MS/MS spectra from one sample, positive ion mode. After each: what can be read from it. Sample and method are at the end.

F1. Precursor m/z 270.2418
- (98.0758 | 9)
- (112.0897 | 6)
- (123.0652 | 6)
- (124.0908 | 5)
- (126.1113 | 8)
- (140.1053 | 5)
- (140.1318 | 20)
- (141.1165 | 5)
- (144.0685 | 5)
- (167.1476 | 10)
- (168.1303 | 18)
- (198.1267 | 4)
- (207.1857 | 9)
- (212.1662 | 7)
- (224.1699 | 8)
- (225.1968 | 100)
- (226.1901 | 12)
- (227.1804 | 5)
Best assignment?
Tentative composition C16H32NO2+. A better scan would help confirm this. Much of the strong signal is not assigned to this ion. Elutes at 12.5 min.

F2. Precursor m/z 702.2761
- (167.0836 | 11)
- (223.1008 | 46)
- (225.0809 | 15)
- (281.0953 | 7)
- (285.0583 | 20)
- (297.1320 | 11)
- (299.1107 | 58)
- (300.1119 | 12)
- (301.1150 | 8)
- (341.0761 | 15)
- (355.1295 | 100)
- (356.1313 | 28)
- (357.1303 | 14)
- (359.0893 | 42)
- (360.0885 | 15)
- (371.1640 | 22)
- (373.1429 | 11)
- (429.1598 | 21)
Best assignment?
Reads as siloxane background ion. A better scan would help confirm this. Elutes at 12.9 min.

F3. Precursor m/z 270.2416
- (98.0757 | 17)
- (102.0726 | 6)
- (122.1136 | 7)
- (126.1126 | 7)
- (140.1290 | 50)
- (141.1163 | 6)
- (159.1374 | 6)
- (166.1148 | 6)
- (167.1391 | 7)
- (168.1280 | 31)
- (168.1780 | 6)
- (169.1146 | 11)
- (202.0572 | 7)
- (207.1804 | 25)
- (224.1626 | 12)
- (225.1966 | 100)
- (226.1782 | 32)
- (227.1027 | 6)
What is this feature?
Tentative composition C16H32NO2+. A better scan would help confirm this. Much of the strong signal is not assigned to this ion. Elutes at 13.1 min.

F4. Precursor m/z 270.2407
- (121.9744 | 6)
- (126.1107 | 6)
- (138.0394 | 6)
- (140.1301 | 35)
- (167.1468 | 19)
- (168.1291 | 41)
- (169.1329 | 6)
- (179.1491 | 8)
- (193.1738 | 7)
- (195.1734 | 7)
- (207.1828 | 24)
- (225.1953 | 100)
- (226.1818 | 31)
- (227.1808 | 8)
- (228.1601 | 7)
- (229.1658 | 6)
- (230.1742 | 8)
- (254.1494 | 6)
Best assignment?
Tentative composition C16H32NO2+. A better scan would help confirm this. Much of the strong signal is not assigned to this ion. Elutes at 13.2 min.

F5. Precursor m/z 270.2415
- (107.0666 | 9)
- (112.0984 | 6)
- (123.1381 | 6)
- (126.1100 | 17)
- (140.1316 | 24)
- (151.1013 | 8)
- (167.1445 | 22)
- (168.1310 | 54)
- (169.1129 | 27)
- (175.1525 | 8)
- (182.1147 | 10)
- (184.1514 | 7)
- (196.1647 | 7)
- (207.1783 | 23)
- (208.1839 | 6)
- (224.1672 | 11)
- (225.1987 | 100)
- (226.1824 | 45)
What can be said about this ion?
Tentative composition C16H32NO2+. A better scan would help confirm this. Much of the strong signal is not assigned to this ion. Elutes at 13.4 min.

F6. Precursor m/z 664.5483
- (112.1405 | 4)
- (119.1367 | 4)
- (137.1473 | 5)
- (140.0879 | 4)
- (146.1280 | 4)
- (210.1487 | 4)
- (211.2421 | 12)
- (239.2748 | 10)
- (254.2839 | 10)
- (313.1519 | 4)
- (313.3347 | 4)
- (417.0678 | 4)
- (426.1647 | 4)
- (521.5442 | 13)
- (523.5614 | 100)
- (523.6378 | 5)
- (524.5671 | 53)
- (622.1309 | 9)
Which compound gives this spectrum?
Tentative formulas, best first: C35H74N3O8+ (score 0.09, explains 65%). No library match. Elutes at 14.3 min.

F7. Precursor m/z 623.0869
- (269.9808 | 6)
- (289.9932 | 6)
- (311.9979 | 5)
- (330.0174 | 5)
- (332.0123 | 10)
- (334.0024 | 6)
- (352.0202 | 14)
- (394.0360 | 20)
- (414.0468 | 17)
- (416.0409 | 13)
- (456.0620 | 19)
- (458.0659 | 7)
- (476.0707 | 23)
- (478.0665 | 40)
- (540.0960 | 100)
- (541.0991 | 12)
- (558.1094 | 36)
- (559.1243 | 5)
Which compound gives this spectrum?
Tentative formulas, best first: C18H29N2O18P2+ (score 0.09, explains 100%). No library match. Elutes at 14.5 min.

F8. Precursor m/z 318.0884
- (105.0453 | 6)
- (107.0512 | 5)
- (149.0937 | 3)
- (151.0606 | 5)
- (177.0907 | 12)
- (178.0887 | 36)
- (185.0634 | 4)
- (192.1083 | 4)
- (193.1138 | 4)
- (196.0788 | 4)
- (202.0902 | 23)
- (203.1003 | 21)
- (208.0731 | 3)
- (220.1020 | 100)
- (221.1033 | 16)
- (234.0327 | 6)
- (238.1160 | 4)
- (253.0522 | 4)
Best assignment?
Tentative formulas, best first: C11H22NNaO4PS+ (score 0.63, explains 100%). Top candidate: [M+Na]+ of C11H22NO4PS. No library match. Elutes at 16.9 min.

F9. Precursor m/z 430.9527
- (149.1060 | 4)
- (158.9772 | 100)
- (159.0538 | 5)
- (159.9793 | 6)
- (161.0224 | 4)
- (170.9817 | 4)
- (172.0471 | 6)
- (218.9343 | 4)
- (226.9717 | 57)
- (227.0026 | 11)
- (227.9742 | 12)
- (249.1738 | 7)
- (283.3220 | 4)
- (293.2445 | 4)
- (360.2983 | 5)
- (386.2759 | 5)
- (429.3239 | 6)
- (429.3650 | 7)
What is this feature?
Reads as inorganic or metal-containing ion. A better scan would help confirm this. Elutes at 20.2 min.

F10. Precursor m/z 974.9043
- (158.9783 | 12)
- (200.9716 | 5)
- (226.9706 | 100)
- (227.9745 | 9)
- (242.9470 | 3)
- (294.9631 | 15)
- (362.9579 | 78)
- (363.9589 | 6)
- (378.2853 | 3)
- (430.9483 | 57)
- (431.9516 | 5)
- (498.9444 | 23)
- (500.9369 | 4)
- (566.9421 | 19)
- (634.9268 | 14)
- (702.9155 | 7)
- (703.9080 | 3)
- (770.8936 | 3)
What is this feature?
Tentative composition C62H120NO6+. A better scan would help confirm this. Much of the strong signal is not assigned to this ion. Elutes at 20.3 min.

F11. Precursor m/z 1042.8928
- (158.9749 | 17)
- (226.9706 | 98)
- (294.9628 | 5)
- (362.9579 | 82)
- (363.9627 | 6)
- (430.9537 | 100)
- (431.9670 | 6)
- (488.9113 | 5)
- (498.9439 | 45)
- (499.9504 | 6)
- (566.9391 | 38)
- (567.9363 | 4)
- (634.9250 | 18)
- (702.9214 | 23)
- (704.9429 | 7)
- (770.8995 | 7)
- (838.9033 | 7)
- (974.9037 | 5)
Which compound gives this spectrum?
Tentative composition C63H121NNaO8+. Another ion of the same compound would help confirm this. Much of the strong signal is not assigned to this ion. Elutes at 20.3 min.

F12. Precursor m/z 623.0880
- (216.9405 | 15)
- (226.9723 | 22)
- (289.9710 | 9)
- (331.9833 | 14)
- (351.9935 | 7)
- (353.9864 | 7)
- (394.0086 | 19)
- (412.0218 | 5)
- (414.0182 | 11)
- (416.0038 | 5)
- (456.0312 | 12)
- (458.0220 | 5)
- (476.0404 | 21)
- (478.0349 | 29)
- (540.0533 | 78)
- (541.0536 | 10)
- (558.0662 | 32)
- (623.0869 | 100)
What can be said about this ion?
Tentative formulas, best first: C18H29N2O18P2+ (score 0.20, explains 100%). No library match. Elutes at 20.5 min.

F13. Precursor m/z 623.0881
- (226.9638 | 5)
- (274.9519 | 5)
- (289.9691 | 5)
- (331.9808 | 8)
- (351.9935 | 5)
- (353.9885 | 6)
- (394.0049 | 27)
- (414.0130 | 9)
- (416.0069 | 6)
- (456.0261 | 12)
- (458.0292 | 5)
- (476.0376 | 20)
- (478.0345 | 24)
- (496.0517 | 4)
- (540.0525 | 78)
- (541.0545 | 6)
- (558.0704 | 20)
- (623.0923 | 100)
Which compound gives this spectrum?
Tentative formulas, best first: C18H29N2O18P2+ (score 0.21, explains 100%). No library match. Elutes at 20.5 min.

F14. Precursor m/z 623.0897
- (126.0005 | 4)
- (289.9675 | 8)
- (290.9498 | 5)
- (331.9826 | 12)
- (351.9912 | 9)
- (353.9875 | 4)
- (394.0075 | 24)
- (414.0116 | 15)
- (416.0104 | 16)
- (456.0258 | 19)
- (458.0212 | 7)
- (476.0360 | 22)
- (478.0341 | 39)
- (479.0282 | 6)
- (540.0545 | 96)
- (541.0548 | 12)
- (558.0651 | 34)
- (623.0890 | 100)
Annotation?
Tentative formulas, best first: C18H29N2O18P2+ (score 0.18, explains 100%). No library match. Elutes at 20.7 min.

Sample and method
Study organism: Colostethus panamansis
Mass spectrometer: maXis
Run details: extract: ethyl acetate; setting: dorsal skin; medium: R2A broth
Dataset: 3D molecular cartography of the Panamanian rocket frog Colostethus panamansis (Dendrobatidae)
